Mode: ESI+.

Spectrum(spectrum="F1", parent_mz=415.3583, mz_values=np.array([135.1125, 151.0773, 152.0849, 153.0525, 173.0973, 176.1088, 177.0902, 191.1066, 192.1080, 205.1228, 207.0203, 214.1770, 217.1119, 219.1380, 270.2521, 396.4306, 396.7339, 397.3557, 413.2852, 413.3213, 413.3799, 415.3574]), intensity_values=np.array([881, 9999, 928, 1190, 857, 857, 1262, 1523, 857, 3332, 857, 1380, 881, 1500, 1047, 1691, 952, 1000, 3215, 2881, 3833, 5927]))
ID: Tentative composition C28H47O2+. Much of the strong signal is not assigned to this ion. Elutes at 9.0 min.

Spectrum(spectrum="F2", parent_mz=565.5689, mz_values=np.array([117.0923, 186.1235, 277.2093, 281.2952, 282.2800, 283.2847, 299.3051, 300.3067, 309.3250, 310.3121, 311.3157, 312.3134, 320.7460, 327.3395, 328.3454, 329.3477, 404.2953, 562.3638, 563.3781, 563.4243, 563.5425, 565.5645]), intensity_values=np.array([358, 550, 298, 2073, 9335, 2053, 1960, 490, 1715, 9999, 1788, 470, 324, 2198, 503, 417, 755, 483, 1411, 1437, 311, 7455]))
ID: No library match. Tentative formulas, best first: C36H73N2O2+ 0.22. Elutes at 8.9 min.

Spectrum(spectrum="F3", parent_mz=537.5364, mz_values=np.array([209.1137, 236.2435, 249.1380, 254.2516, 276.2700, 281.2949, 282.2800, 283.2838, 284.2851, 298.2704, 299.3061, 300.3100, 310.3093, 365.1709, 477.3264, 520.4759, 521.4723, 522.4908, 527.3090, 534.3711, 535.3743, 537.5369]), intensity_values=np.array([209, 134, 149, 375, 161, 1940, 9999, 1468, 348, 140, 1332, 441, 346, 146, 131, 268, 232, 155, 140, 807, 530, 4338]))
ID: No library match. Tentative formulas, best first: C34H69N2O2+ 0.38. Elutes at 8.9 min.

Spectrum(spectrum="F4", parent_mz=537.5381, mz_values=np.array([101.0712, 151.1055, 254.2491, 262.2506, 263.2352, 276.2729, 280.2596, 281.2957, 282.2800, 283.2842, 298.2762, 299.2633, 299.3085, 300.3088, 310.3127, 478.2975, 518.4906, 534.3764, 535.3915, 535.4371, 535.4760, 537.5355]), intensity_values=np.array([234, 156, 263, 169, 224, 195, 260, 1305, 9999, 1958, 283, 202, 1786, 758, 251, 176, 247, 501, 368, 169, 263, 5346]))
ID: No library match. Tentative formulas, best first: C34H69N2O2+ 0.16. Elutes at 9.0 min.

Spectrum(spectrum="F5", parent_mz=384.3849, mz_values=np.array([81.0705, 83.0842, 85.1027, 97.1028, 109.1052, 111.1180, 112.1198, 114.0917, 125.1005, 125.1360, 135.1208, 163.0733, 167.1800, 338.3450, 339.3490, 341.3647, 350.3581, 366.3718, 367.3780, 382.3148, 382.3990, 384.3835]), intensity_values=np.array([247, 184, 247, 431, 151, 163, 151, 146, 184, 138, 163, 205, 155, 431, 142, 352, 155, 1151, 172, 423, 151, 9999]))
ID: Tentative composition C24H50NO2+. Elutes at 9.0 min.

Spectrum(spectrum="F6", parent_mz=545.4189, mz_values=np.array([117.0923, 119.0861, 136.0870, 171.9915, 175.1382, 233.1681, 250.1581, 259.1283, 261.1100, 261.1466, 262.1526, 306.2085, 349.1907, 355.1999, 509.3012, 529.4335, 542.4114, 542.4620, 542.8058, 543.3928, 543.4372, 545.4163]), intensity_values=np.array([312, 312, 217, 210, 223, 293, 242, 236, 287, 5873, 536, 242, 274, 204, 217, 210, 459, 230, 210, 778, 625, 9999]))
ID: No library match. No confident formula. Fragments with one fitting formula: 119.0861 C9H11+, 117.0923 C6H13O2+. Elutes at 8.9 min.

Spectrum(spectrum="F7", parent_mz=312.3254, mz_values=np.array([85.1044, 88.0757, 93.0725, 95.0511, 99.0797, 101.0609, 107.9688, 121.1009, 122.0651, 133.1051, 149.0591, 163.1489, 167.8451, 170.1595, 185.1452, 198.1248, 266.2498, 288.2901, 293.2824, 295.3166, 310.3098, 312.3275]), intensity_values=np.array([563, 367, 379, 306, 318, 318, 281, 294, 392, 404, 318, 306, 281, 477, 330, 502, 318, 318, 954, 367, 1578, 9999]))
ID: Tentative composition C20H42NO+. This scan alone may not settle the call. Elutes at 9.0 min.

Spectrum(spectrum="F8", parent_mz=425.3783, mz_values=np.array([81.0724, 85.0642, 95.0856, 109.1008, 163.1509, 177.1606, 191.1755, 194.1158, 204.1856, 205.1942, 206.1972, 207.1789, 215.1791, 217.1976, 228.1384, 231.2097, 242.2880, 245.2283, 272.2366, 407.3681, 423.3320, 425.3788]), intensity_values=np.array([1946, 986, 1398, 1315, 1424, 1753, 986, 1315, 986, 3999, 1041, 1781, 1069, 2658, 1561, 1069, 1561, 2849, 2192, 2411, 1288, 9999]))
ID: Tentative composition C30H49O+. Elutes at 9.0 min.

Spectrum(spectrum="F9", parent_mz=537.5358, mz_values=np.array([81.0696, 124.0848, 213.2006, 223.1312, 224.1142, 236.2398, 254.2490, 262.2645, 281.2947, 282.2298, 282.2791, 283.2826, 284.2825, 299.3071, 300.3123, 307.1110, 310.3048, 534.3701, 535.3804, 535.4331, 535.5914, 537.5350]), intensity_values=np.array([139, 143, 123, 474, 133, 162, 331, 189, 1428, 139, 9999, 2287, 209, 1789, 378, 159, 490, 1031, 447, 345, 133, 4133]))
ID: Tentative composition C34H69N2O2+. This spectrum alone may not be enough to confirm it. Estimated probability 0.78. Elutes at 9.0 min.
Possible structures for C34H68N2O2 [M+H]+ (probability): N-[2-(hexadecanoylamino)ethyl]hexadecanamide, CCCCCCCCCCCCCCCC(=O)NCCNC(=O)CCCCCCCCCCCCCCC: 48% | something else: 52%
Peaks: 537.5350 C34H69N2O2+ precursor | 299.3071 C18H39N2O+ | 282.2791 C18H36NO+

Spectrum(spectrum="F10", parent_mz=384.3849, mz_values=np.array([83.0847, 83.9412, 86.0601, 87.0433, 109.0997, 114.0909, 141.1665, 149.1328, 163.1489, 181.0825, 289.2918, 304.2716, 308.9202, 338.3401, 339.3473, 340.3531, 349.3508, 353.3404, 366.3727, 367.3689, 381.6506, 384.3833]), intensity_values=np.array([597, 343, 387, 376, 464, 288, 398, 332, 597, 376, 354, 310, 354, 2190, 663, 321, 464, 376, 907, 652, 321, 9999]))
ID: Tentative composition C24H50NO2+. Elutes at 9.0 min.

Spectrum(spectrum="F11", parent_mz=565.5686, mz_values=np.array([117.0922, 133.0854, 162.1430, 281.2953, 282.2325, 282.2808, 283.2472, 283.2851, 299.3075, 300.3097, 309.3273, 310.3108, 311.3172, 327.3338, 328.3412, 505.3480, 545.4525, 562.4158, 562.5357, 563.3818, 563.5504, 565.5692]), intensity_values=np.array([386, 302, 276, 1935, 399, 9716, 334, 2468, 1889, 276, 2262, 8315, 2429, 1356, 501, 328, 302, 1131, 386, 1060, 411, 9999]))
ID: Likely N-[2-(hexadecanoylamino)ethyl]octadecanamide, CCCCCCCCCCCCCCCCCC(=O)NCCNC(=O)CCCCCCCCCCCCCCC or a close isomer (C36H72N2O2, [M+H]+). Estimated probability 0.72. Elutes at 9.0 min.
Possible structures for C36H72N2O2 [M+H]+ (probability): N-[2-(hexadecanoylamino)ethyl]octadecanamide, CCCCCCCCCCCCCCCCCC(=O)NCCNC(=O)CCCCCCCCCCCCCCC: 72% | something else: 28%
Peaks: 565.5692 C36H73N2O2+ precursor | 310.3108 C20H40NO+ | 309.3273 C20H41N2+ | 299.3075 C18H39N2O+ | 282.2808 C18H36NO+ | 281.2953 C18H37N2+

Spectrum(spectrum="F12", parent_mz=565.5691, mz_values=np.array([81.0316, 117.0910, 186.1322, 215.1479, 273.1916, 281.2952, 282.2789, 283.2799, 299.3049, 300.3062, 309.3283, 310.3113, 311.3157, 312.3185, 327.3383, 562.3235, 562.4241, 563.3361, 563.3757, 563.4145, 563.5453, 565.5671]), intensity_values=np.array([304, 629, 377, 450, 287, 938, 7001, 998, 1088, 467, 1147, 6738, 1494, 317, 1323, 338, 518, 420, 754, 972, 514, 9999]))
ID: Tentative composition C36H73N2O2+. This spectrum alone may not be enough to confirm it. Estimated probability 0.58. Elutes at 9.0 min.
Possible structures for C36H72N2O2 [M+H]+ (probability): N-[2-(hexadecanoylamino)ethyl]octadecanamide, CCCCCCCCCCCCCCCCCC(=O)NCCNC(=O)CCCCCCCCCCCCCCC: 8% | CCCCCCCCCCCCCCCC(=O)NCCN(CC)C(=O)CCCCCCCCCCCCCCC (in silico): 4% | something else: 88%
Peaks: 565.5671 C36H73N2O2+ precursor | 327.3383 C20H43N2O+ | 310.3113 C20H40NO+ | 309.3283 C20H41N2+ | 282.2789 C18H36NO+ | 281.2952 C18H37N2+ | 117.0910 C6H13O2+

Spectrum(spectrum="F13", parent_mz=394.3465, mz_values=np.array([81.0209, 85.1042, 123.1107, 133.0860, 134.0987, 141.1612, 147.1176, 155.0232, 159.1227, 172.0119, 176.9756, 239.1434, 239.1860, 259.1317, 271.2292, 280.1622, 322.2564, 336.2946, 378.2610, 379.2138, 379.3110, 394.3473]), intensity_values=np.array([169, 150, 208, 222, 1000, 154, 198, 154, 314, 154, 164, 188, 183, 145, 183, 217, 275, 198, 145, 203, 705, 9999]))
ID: Tentative composition C28H44N+. Elutes at 9.0 min.

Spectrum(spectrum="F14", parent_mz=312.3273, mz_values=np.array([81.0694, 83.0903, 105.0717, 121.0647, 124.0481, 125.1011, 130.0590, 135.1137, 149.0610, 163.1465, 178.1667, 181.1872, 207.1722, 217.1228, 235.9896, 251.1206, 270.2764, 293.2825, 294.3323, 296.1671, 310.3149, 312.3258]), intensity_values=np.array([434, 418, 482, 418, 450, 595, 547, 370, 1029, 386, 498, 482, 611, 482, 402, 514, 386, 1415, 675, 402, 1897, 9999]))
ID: Tentative composition C20H42NO+. This scan alone may not settle the call. Elutes at 9.0 min.

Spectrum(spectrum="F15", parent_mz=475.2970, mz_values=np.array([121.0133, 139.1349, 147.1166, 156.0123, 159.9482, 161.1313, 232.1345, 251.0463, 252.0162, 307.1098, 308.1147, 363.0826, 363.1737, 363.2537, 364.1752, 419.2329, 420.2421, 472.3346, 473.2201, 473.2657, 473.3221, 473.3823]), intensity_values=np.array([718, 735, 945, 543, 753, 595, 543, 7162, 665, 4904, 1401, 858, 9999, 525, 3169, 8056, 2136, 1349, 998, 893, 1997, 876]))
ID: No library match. Tentative formulas, best first: C30H39N2O3+ 0.09. Elutes at 9.0 min.

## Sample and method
Instrument: maXis
Sample metadata: run type: blank
Data set: Danone fermentation study
Repository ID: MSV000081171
